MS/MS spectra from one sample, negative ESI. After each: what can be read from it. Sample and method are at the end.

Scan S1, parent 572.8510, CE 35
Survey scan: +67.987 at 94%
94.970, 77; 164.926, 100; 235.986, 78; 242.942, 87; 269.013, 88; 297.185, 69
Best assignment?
Likely inorganic or metal-containing ion. tR 4.9 min.

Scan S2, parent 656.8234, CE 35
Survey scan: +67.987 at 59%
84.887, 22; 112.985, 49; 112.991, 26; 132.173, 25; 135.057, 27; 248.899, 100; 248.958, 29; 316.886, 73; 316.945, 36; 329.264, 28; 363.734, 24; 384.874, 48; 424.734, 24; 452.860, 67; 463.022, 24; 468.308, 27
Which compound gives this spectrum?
Likely inorganic or metal-containing ion. tR 4.9 min.

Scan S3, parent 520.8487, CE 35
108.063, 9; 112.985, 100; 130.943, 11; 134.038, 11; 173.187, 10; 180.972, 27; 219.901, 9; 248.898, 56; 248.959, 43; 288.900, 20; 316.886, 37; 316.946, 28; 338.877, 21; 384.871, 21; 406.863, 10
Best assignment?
Likely inorganic or metal-containing ion. The spectrum may be mixed. tR 4.9 min.

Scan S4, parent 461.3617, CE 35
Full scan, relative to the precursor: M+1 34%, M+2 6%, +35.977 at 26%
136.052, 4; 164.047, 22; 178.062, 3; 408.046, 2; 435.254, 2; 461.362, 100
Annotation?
Ion formula probably C29H49O4-. This scan alone may not settle the call. tR 4.9 min.

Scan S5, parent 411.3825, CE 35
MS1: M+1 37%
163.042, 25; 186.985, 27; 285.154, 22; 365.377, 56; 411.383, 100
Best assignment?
Ion formula probably C26H51O3-. tR 4.9 min.

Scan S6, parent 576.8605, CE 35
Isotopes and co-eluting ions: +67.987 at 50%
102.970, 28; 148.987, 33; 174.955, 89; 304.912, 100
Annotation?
Likely inorganic or metal-containing ion. tR 4.9 min.

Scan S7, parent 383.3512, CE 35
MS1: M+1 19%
84.009, 6; 133.176, 4; 170.864, 4; 333.309, 5; 337.346, 47 <C23H45O- (loss of CH2O2)>; 379.655, 5; 383.352, 100 <C24H47O3- (precursor)>
Annotation?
Ion formula probably C24H47O3-. tR 4.9 min.

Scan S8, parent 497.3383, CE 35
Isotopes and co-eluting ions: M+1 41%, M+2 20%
125.002, 15 <C3H6ClO3->; 175.952, 13; 286.747, 13; 368.407, 14; 379.289, 12; 411.260, 12; 461.362, 100 <C29H49O4- (loss of HCl)>
Which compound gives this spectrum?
Likely formula C29H50O4 ([M+Cl]-, ion C29H50ClO4-). Another ion of the same compound would help confirm this. tR 4.9 min.

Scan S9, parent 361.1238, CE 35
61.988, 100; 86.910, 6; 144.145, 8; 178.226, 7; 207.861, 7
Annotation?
Formula candidates: C14H21N2O9- (score 0.11, explains 49%). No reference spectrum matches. tR 5.0 min.

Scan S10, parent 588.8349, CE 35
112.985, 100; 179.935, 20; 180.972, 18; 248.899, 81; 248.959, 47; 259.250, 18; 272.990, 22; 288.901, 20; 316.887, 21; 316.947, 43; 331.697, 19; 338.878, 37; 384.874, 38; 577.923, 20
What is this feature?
Likely inorganic or metal-containing ion. The spectrum may be mixed. tR 5.0 min.

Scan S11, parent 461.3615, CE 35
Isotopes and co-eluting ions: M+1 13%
91.903, 8; 136.052, 10; 164.047, 15; 221.771, 7; 263.220, 10 <C14H31O4- (loss of C15H18)>; 337.784, 9; 360.373, 9; 374.092, 9; 461.362, 100 <C29H49O4- (precursor)>
Best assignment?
Ion formula probably C29H49O4-. This scan alone may not settle the call. tR 5.0 min.

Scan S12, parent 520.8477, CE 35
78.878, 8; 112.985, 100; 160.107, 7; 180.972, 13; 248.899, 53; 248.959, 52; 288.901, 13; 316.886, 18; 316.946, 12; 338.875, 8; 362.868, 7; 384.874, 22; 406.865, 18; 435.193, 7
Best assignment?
Likely inorganic or metal-containing ion. The spectrum may be mixed. tR 5.0 min.

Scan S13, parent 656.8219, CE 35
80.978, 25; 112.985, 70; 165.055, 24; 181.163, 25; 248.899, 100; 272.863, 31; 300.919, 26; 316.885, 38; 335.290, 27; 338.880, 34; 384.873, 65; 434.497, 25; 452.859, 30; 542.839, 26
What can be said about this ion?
Likely inorganic or metal-containing ion. The spectrum may be mixed. tR 5.0 min.

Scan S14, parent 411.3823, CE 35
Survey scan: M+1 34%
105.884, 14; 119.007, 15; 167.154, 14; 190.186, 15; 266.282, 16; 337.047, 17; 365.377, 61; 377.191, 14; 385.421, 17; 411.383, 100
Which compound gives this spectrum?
Ion formula C26H51O3-; adduct and structure open. This scan alone may not settle the call. tR 5.0 min.

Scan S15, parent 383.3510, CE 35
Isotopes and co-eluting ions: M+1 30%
166.864, 4; 177.216, 5; 258.755, 6; 284.321, 5; 307.827, 5; 337.346, 50 <C23H45O- (loss of CH2O2)>; 383.351, 100 <C24H47O3- (precursor)>
Annotation?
Ion formula probably C24H47O3-. tR 5.0 min.

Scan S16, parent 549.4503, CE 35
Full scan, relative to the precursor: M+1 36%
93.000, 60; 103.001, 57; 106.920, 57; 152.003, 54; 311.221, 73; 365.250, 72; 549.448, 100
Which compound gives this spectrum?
Ion formula C34H61O5-; adduct and structure open. This scan alone may not settle the call. Some main peaks are unassigned, so the spectrum may be mixed. tR 5.0 min.

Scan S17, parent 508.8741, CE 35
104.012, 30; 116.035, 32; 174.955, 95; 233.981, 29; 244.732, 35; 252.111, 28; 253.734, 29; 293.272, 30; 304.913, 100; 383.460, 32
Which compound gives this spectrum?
Likely inorganic or metal-containing ion. This scan alone may not settle the call. The spectrum may be mixed. tR 5.0 min.

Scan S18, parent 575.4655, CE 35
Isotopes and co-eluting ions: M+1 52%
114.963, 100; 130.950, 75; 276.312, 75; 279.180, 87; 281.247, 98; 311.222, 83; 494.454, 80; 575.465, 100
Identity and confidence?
Ion formula probably C36H63O5-. This scan alone may not settle the call. tR 5.0 min.

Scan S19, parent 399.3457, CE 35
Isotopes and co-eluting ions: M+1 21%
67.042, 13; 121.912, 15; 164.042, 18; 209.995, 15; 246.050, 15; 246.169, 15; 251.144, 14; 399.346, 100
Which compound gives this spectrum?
Ion formula probably C24H47O4-. This scan alone may not settle the call. tR 5.0 min.

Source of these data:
Source: Homo sapiens
Instrument: Obitrap ID-X Tribrid
Clinical group: deceased body donor
Method: HILIC, negative ESI, metabolomics
Material: tibial bone
Time: 790 days post-mortem
Decomposition stage: Skeletonised
Title: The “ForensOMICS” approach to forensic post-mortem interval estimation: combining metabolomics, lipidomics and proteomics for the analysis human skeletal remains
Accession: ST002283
